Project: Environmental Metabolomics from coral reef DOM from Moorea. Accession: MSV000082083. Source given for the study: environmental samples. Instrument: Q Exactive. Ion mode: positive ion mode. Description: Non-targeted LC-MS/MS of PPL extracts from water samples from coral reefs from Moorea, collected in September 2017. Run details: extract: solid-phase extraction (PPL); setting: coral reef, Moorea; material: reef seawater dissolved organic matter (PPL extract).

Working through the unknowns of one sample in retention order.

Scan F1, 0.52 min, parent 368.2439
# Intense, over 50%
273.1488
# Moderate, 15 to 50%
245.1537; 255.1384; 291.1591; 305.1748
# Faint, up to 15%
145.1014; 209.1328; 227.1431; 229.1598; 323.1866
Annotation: Likely formula C20H30O5 ([M+NH4]+, ion C20H34NO5+).
Assigned peaks: 323.1866 = C18H27O5+ (loss of C2H7N) | 305.1748 = C18H25O4+ (loss of C2H9NO) | 291.1591 = C17H23O4+ (loss of C3H11NO) | 273.1488 = C17H21O3+ (loss of C3H13NO2) | 255.1384 = C17H19O2+ | 145.1014 = C11H13+

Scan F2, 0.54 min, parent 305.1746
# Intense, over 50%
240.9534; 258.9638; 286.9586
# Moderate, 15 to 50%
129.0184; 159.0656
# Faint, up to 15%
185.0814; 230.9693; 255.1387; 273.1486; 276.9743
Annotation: Composition C18H25O4+; not identified further. This ion alone may not settle the call. Some main peaks are unassigned, so the spectrum may be mixed.

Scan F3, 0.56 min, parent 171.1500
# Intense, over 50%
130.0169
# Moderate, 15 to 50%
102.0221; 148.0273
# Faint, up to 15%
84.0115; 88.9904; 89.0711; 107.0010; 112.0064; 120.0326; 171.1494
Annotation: Tentative composition C9H19N2O+. This scan alone may not settle the call. Some main peaks are unassigned, so the spectrum may be mixed.

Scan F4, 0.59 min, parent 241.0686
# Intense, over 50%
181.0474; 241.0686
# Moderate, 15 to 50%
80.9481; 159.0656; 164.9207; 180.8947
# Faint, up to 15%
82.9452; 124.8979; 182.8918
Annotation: [M+Na]+ of C9H14O6, probably triacetin, CC(=O)OCC(COC(C)=O)OC(C)=O. Likely class: Glycerolipids.
Assigned peaks: 241.0686 = C9H14NaO6+ (precursor) | 181.0474 = C7H10NaO4+ (loss of C2H4O2) | 159.0656 = C7H11O4+ (loss of C2H3NaO2)
Chance of each structure for C9H14O6 [M+Na]+: triacetin, CC(=O)OCC(COC(C)=O)OC(C)=O, p=0.84 | not listed, p=0.16

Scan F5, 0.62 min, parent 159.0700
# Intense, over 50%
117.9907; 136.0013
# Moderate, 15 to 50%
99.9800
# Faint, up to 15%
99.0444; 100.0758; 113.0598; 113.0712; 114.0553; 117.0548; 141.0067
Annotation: Likely inorganic or metal-containing ion. This scan alone may not settle the call.

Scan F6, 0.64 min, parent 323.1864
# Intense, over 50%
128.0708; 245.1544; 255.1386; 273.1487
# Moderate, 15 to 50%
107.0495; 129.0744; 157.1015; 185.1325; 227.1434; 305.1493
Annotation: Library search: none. Formula: undetermined. Fragments with one fitting formula: 157.1015 C12H13+, 128.0708 C6H10NO2+, 107.0495 C7H7O+.

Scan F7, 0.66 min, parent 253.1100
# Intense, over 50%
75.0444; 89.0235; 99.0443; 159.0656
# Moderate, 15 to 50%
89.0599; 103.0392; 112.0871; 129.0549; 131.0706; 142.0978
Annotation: Tentative composition C10H21O5S+. This ion alone may not settle the call.
Assigned peaks: 159.0656 = C7H11O4+ (loss of C3H10OS) | 131.0706 = C6H11O3+ | 129.0549 = C6H9O3+ | 103.0392 = C4H7O3+ | 99.0443 = C5H7O2+ | 89.0599 = C4H9O2+ | 89.0235 = C3H5O3+ | 75.0444 = C3H7O2+

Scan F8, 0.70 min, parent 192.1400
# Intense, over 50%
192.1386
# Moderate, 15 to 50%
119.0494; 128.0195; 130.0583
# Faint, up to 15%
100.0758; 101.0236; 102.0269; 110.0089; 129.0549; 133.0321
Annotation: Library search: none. Formula: undetermined. Fragments with one fitting formula: 100.0758 C5H10NO+.
